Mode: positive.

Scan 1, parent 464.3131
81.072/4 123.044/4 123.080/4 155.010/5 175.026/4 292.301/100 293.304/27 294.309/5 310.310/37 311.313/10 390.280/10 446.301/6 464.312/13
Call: C23H47NO6P+; most likely C23H46NO6P as [M+H]+. No structure assigned. Class: Glycerophospholipids. A better scan would help confirm this. It comes off at 6.8 min.
Ranked candidates for C23H46NO6P [M+H]+: CCCCCC=CCC=CCCCCCCCCNCCOP(=O)(O)OCC(O)CO (in silico), p=12% | none of these, p=88%
Peak formulas, by exact mass: 155.010 C3H8O5P+ | 292.301 C20H38N+ | 310.310 C20H40NO+ | 464.312 precursor

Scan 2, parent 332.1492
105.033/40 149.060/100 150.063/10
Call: [M+NH4]+ of C18H18O5; probably Diethylene glycol dibenzoate, O=C(OCCOCCOC(=O)c1ccccc1)c1ccccc1 or a near isomer. Class: Benzene and substituted derivatives. It comes off at 4.1 min.
Ranked candidates for C18H18O5 [M+NH4]+: Diethylene glycol dibenzoate, O=C(OCCOCCOC(=O)c1ccccc1)c1ccccc1, p=49% | none of these, p=51%
Peak formulas, by exact mass: 105.033 C7H5O+ | 149.060 C9H9O2+

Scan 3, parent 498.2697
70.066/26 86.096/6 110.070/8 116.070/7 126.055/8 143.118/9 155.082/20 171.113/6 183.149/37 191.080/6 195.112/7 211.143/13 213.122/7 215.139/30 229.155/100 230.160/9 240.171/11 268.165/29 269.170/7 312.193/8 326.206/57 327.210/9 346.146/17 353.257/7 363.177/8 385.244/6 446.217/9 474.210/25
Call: Fragments with one fitting formula: 171.113 C8H15N2O2+, 155.082 C7H11N2O2+, 143.118 C7H15N2O+, 126.055 C6H8NO2+, 116.070 C5H10NO2+, 86.096 C5H12N+. It comes off at 3.4 min.

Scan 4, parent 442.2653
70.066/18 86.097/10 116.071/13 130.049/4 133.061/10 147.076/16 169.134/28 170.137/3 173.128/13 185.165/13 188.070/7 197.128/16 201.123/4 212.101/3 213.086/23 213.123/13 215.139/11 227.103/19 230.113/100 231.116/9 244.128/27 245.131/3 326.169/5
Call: C20H36N5O6+; most likely C20H35N5O6 as [M+H]+. No structure assigned. It comes off at 0.9 min.
Ranked candidates for C20H35N5O6 [M+H]+: CCC(C)C(N)C(=O)NC(C(=O)N1CCCC1C(=O)NC(CC(N)=O)C(=O)O)C(C)C (in silico), p=8% | CC(C)CC(N)C(=O)NC(C(=O)N1CCCC1C(=O)NC(CC(N)=O)C(=O)O)C(C)C (in silico), p=4% | none of these, p=88%
Peak formulas, by exact mass: 70.066 C4H8N+ | 86.097 C5H12N+ | 116.071 C5H10NO2+ | 133.061 C4H9N2O3+ | 147.076 C5H11N2O3+ | 169.134 C9H17N2O+ | 173.128 C8H17N2O2+ | 185.165 C10H21N2O+ | 188.070 C11H10NO2+ | 197.128 C10H17N2O2+ | 201.123 C9H17N2O3+ | 213.123 C10H17N2O3+ | 215.139 C10H19N2O3+ | 227.103 C10H15N2O4+ | 230.113 C9H16N3O4+

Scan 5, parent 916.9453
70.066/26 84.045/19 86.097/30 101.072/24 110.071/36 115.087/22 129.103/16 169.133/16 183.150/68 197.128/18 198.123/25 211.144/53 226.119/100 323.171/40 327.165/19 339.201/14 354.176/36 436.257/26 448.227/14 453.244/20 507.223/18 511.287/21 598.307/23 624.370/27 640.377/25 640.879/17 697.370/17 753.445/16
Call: Fragments with one fitting formula: 129.103 C6H13N2O+, 115.087 C5H11N2O+, 110.071 C5H8N3+, 86.097 C5H12N+, 84.045 C4H6NO+. Commonly read as 110.071 (histidine immonium), 86.097 (leucine or isoleucine immonium), 84.045 (glutamate or glutamine fragment), though other structures fit. It comes off at 5.1 min.

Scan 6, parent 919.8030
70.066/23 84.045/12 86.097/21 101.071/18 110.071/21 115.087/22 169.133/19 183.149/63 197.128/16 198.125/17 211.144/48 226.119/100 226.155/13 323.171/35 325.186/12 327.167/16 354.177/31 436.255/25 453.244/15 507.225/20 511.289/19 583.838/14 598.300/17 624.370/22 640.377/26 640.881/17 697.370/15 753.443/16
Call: Fragments with one fitting formula: 115.087 C5H11N2O+, 110.071 C5H8N3+, 101.071 C4H9N2O+, 84.045 C4H6NO+. Commonly read as 110.071 (histidine immonium), though other structures fit. It comes off at 5.1 min.

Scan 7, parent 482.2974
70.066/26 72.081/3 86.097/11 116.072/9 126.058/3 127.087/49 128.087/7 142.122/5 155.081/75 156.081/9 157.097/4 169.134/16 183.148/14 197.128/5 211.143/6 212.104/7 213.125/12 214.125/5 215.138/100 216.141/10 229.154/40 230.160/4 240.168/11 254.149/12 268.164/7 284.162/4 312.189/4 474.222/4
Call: C23H40N5O6+; most likely C23H39N5O6 as [M+H]+. No structure assigned. A better scan would help confirm this. It comes off at 3.2 min.
Peak formulas, by exact mass: 86.097 C5H12N+ | 116.072 C5H10NO2+ | 127.087 C6H11N2O+ | 142.122 C8H16NO+ | 155.081 C7H11N2O2+ | 156.081 C11H10N+ | 157.097 C7H13N2O2+ | 169.134 C9H17N2O+ | 211.143 C11H19N2O2+ | 212.104 C9H14N3O3+ | 215.138 C10H19N2O3+ | 229.154 C11H21N2O3+ | 254.149 C12H20N3O3+

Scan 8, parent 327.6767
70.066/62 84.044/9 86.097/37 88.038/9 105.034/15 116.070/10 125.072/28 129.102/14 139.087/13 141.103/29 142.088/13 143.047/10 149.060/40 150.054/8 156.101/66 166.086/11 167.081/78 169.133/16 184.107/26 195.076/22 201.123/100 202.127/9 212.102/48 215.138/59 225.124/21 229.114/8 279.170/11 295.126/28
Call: Fragments with one fitting formula: 125.072 C6H9N2O+, 116.070 C5H10NO2+, 84.044 C4H6NO+. It comes off at 3.1 min.

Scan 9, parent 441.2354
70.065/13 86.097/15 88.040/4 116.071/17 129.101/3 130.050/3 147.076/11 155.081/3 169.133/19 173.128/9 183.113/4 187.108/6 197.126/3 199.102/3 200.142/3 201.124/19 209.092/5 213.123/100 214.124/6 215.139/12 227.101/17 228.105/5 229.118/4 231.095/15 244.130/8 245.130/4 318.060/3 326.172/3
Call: C20H33N4O7+; most likely C20H32N4O7 as [M+H]+. No structure assigned. It comes off at 1.5 min.
Peak formulas, by exact mass: 70.065 C4H8N+ | 86.097 C5H12N+ | 88.040 C3H6NO2+ | 116.071 C5H10NO2+ | 147.076 C5H11N2O3+ | 169.133 C9H17N2O+ | 173.128 C8H17N2O2+ | 187.108 C8H15N2O3+ | 201.124 C9H17N2O3+ | 209.092 C10H13N2O3+ | 213.123 C10H17N2O3+ | 215.139 C10H19N2O3+ | 244.130 C10H18N3O4+

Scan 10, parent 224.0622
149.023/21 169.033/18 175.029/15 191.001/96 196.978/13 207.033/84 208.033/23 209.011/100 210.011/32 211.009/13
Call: Reads as metal adduct ion. It comes off at 4.9 min.

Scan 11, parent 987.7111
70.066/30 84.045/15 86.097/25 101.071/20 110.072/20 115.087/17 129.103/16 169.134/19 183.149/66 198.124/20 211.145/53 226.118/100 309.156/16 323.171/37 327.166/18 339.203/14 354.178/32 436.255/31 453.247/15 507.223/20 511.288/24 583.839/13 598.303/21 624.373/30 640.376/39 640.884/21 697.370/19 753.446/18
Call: Fragments with one fitting formula: 169.134 C9H17N2O+, 129.103 C6H13N2O+, 115.087 C5H11N2O+, 110.072 C5H8N3+, 101.071 C4H9N2O+. Commonly read as 110.072 (histidine immonium), though other structures fit. It comes off at 5.0 min.

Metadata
Sample origin: Homo sapiens
Instrument: maXis
This injection: method: C18 RP-UHPLC, positive mode, Bruker maXis; material: milk feed; clinical group: preterm infant
Title: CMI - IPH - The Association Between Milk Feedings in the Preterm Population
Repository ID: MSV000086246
